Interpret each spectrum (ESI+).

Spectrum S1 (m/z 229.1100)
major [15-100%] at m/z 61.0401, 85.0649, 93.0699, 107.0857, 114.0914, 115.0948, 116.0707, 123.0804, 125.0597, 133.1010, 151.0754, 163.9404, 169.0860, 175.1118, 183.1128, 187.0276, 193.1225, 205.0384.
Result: Fragments with one fitting formula: 133.1010 C10H13+, 107.0857 C8H11+, 93.0699 C7H9+. RT 65 s.

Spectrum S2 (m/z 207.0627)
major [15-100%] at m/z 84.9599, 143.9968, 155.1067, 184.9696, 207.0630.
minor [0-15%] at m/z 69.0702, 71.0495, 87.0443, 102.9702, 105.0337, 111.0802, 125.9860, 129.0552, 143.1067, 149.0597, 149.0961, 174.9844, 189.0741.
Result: The ion is C9H12NaO4+. Another ion of the same compound would help confirm this. Much of the strong signal is not assigned to this ion. RT 66 s.

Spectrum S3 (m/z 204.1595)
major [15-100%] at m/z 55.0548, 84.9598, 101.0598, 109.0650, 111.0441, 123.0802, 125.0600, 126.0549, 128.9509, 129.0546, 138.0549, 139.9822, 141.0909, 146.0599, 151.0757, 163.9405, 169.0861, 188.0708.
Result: Best ion formula, uncertain: C10H22NO3+. This scan alone may not settle the call. Much of the strong signal is not assigned to this ion. RT 66 s.

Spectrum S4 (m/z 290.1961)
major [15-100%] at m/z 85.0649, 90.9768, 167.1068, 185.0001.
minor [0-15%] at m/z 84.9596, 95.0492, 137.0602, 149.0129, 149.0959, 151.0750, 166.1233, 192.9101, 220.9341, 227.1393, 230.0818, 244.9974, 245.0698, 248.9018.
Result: Best ion formula, uncertain: C14H28NO5+. This scan alone may not settle the call. Much of the strong signal is not assigned to this ion. RT 67 s.

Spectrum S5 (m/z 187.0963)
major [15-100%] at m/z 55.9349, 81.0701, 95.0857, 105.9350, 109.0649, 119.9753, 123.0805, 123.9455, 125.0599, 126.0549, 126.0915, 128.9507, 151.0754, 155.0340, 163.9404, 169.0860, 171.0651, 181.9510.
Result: The ion is C9H15O4+. This scan alone may not settle the call. Much of the strong signal is not assigned to this ion. RT 67 s.

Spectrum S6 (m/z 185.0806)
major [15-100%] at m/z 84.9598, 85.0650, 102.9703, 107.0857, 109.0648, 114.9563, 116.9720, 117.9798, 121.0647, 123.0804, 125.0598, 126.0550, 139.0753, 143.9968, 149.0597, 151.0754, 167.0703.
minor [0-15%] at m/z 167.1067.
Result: C9H13O4+; most likely C9H12O4 as [M+H]+. No structure assigned. Much of the strong signal is not assigned to this ion. RT 68 s.

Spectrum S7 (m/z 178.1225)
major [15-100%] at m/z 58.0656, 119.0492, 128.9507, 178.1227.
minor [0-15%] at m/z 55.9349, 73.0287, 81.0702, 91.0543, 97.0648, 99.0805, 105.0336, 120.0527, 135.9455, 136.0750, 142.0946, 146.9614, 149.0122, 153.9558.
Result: C11H16NO+; most likely C11H16NO as [M]+. No structure assigned. (p = 0.80). RT 69 s.
Candidates for C11H16NO [M]+, with the chance of each: trimethyl(phenacyl)azanium, C[N+](C)(C)CC(=O)c1ccccc1: 0.50; something else: 0.50
Peak formulas, by exact mass: 178.1227 C11H16NO+ precursor; 136.0750 C8H10NO+ loss of C3H6; 119.0492 C8H7O+ loss of C3H9N; 105.0336 C7H5O+ loss of C4H11N; 99.0805 C6H11O+ loss of C5H5N; 97.0648 C6H9O+ loss of C5H7N; 91.0543 C7H7+ loss of C4H9NO; 81.0702 C6H9+ loss of C5H7NO; 58.0656 C3H8N+

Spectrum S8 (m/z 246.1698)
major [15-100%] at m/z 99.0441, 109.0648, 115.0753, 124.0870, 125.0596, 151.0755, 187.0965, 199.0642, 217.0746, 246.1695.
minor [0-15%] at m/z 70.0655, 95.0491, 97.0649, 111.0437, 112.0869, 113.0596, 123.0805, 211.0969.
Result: C12H24NO4+; most likely C12H24NO4 as [M]+. No structure assigned. (p = 0.75). RT 69 s.
Candidates for C12H24NO4 [M]+, with the chance of each: 2-(6-carboxyhexanoyloxy)ethyl-trimethylazanium, C[N+](C)(C)CCOC(=O)CCCCCC(=O)O (in silico): 0.12; something else: 0.88
Peak formulas, by exact mass: 246.1695 C12H24NO4+ precursor; 187.0965 C9H15O4+ loss of C3H9N; 151.0755 C9H11O2+ loss of C3H13NO2; 125.0596 C7H9O2+; 123.0805 C8H11O+; 115.0753 C6H11O2+; 113.0596 C6H9O2+; 111.0437 C6H7O2+; 109.0648 C7H9O+; 99.0441 C5H7O2+; 97.0649 C6H9O+; 95.0491 C6H7O+; 70.0655 C4H8N+

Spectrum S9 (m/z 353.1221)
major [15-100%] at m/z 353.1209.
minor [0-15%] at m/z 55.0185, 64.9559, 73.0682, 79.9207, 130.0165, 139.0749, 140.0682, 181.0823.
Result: Best ion formula, uncertain: C15H22NaO8+. This scan alone may not settle the call. RT 69 s.

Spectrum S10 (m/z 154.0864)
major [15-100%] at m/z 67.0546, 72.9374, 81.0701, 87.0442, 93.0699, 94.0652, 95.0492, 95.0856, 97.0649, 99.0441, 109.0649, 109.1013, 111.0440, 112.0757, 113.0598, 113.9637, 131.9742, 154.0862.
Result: The ion is C8H12NO2+. (p = 0.98). RT 70 s.
Peak formulas, by exact mass: 154.0862 C8H12NO2+ precursor; 113.0598 C6H9O2+ loss of C2H3N; 112.0757 C6H10NO+ loss of C2H2O; 111.0440 C6H7O2+ loss of C2H5N; 109.0649 C7H9O+ loss of CH3NO; 99.0441 C5H7O2+ loss of C3H5N; 97.0649 C6H9O+ loss of C2H3NO; 95.0856 C7H11+ loss of CHNO2; 95.0492 C6H7O+ loss of C2H5NO; 94.0652 C6H8N+ loss of C2H4O2; 93.0699 C7H9+ loss of CH3NO2; 87.0442 C4H7O2+ loss of C4H5N; 81.0701 C6H9+ loss of C2H3NO2; 67.0546 C5H7+ loss of C3H5NO2

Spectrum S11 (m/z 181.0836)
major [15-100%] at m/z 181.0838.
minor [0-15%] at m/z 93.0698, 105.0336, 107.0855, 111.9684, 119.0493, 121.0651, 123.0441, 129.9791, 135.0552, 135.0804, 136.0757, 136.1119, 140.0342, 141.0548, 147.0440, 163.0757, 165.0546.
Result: Best ion formula, uncertain: C8H14NaO3+. RT 70 s.

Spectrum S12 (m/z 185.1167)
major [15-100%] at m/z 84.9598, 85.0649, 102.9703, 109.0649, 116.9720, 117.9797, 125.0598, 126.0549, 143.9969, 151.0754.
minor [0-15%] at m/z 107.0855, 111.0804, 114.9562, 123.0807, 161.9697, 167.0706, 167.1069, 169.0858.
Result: C10H17O3+; most likely C10H16O3 as [M+H]+. No structure assigned. Much of the strong signal is not assigned to this ion. RT 71 s.

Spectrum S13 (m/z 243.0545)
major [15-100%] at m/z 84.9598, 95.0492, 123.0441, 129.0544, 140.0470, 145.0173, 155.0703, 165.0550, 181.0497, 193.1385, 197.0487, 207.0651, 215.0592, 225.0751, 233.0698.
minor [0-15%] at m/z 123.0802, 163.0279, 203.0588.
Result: Losses from the precursor: CO to 215.0592, CH2O2 to 197.0487. Candidate ion formulas, none certain: C10H12ClN2O3+, score 0.08. RT 72 s.

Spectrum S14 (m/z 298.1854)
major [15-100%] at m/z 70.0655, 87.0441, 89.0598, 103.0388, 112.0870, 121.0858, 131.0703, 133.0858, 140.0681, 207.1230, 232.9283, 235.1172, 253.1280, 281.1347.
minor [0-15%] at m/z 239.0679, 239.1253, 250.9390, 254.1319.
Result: Best ion formula, uncertain: C12H28NO7+. (p = 0.51). RT 73 s.
Peak formulas, by exact mass: 253.1280 C10H21O7+ loss of C2H7N; 235.1172 C10H19O6+ loss of C2H9NO; 207.1230 C9H19O5+ loss of C3H9NO2; 133.0858 C6H13O3+; 131.0703 C6H11O3+; 121.0858 C5H13O3+; 103.0388 C4H7O3+; 89.0598 C4H9O2+; 87.0441 C4H7O2+

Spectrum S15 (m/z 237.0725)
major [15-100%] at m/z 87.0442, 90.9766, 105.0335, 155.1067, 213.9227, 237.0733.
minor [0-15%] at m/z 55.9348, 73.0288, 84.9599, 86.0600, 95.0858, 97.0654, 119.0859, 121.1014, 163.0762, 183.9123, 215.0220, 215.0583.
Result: Best ion formula, uncertain: C10H14NaO5+. This scan alone may not settle the call. RT 73 s.

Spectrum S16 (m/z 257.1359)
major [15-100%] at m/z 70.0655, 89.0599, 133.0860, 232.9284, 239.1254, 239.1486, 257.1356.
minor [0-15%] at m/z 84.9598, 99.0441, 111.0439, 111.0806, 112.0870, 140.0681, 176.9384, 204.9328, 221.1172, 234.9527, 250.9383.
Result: Losses from the precursor: H2O to 239.1254. Fragments with one fitting formula: 89.0599 C4H9O2+, 70.0655 C4H8N+. RT 74 s.

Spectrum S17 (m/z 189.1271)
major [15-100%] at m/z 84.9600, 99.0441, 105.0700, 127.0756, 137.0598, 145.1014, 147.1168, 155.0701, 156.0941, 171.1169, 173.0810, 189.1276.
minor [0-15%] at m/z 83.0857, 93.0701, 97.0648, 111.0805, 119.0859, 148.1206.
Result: Best ion formula, uncertain: C13H17O+. (p = 0.78). RT 74 s.
Peak formulas, by exact mass: 189.1276 C13H17O+ precursor; 171.1169 C13H15+ loss of H2O; 156.0941 C12H12+•; 147.1168 C11H15+ loss of C2H2O; 145.1014 C11H13+ loss of C2H4O; 119.0859 C9H11+ loss of C4H6O; 111.0805 C7H11O+ loss of C6H6; 105.0700 C8H9+ loss of C5H8O; 97.0648 C6H9O+ loss of C7H8; 93.0701 C7H9+ loss of C6H8O; 83.0857 C6H11+

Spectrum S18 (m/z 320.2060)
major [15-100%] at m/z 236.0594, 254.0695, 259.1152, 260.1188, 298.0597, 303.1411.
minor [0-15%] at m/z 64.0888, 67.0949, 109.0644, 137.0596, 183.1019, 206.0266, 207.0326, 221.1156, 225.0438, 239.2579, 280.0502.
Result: Best ion formula, uncertain: C15H30NO6+. Another ion of the same compound would help confirm this. Much of the strong signal is not assigned to this ion. RT 74 s.

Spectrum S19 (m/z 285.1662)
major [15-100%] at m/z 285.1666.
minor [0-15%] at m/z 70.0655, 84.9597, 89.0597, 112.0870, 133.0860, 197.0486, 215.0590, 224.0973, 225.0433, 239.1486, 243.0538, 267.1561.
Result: Losses from the precursor: H2O to 267.1561. Fragments with one fitting formula: 89.0597 C4H9O2+, 70.0655 C4H8N+. RT 74 s.

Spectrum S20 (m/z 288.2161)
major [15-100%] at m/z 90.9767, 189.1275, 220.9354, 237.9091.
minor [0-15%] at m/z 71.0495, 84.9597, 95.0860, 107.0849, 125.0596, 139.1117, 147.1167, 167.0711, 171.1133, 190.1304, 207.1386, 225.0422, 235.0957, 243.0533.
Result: Best ion formula, uncertain: C15H30NO4+. This scan alone may not settle the call. Much of the strong signal is not assigned to this ion. RT 75 s.

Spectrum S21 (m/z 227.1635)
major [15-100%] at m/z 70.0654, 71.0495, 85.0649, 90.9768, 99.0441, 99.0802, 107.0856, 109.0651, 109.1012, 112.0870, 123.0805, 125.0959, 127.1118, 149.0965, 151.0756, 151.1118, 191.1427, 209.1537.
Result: Losses from the precursor: H2O to 209.1537, 2 H2O to 191.1427. Fragments with one fitting formula: 109.1012 C8H13+, 109.0651 C7H9O+, 107.0856 C8H11+, 71.0495 C4H7O+. RT 76 s.

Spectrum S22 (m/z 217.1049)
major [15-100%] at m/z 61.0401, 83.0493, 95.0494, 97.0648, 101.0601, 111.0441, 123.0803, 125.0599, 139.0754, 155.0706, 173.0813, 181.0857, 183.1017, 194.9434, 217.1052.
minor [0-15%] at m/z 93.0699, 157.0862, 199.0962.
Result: Best ion formula, uncertain: C9H14N4NaO+. This scan alone may not settle the call. RT 76 s.

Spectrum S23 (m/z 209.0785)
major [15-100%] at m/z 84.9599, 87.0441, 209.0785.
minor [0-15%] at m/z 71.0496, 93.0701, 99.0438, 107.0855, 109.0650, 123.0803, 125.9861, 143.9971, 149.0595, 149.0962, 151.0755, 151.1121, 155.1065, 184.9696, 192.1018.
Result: C9H14NaO4+; most likely C9H14O4 as [M+Na]+. No structure assigned. Another ion of the same compound would help confirm this. (p = 0.81). RT 76 s.
Peak formulas, by exact mass: 209.0785 C9H14NaO4+ precursor; 151.0755 C9H11O2+ loss of H3NaO2; 149.0595 C9H9O2+ loss of H5NaO2; 123.0803 C8H11O+ loss of CH3NaO3; 109.0650 C7H9O+; 107.0855 C8H11+; 99.0438 C5H7O2+; 93.0701 C7H9+; 87.0441 C4H7O2+; 71.0496 C4H7O+

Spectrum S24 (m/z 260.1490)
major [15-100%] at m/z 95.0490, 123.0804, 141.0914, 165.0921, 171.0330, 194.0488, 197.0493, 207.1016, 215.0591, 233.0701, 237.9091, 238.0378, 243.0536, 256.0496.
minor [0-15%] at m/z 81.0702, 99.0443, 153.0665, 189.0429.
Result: Best ion formula, uncertain: C12H22NO5+. This scan alone may not settle the call. Much of the strong signal is not assigned to this ion. RT 77 s.

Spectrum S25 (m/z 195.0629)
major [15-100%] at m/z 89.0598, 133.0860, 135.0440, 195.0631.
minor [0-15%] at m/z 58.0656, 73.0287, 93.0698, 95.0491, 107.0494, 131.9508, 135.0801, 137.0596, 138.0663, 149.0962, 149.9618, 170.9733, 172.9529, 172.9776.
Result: Best ion formula, uncertain: C8H12NaO4+. (p = 0.79). RT 77 s.
Peak formulas, by exact mass: 195.0631 C8H12NaO4+ precursor; 137.0596 C8H9O2+ loss of H3NaO2; 135.0440 C8H7O2+ loss of H5NaO2; 107.0494 C7H7O+ loss of CH5NaO3; 95.0491 C6H7O+; 93.0698 C7H9+; 89.0598 C4H9O2+; 73.0287 C3H5O2+

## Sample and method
Organism: Homo sapiens
Acquired on: Q Exactive
Sample metadata: method: C18 reverse phase, positive ESI, Q Exactive; extract: ethanol-water (9:1); material: oral cavity swab; time: day 2
Keywords: SEED, untargeted metabolomics, fecal
